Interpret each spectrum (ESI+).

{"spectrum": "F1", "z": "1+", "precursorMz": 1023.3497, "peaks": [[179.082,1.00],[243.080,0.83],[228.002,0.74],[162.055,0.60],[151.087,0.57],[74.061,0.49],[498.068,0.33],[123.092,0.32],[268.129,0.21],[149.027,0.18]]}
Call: Fragments with one fitting formula: 151.087 C8H11N2O+, 123.092 C7H11N2+, 74.061 C3H8NO+. Eluted at 7.6 min.

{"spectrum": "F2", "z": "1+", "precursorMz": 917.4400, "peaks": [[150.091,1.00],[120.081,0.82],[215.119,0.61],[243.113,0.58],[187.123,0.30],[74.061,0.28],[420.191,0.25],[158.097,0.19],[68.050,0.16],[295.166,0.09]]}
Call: Fragments with one fitting formula: 158.097 C11H12N+, 150.091 C9H12NO+, 120.081 C8H10N+, 74.061 C3H8NO+. Often a marker: 120.081 (phenylalanine immonium); isomers are possible. Eluted at 7.6 min.

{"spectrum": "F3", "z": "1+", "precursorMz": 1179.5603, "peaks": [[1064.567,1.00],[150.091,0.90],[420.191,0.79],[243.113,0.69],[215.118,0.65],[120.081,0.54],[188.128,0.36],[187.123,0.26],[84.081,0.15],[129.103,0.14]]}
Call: Fragments with one fitting formula: 150.091 C9H12NO+, 129.103 C6H13N2O+, 120.081 C8H10N+, 84.081 C5H10N+. Often a marker: 120.081 (phenylalanine immonium); isomers are possible. Eluted at 7.6 min.

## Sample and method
Organism or sample type: Rivularia sp.
Mass spectrometer: Q Exactive HF
Material: cyanobacterial biofilm crude extract
Data set: Native Metabolomics - Chymotrypsin Binding Validation Experiments
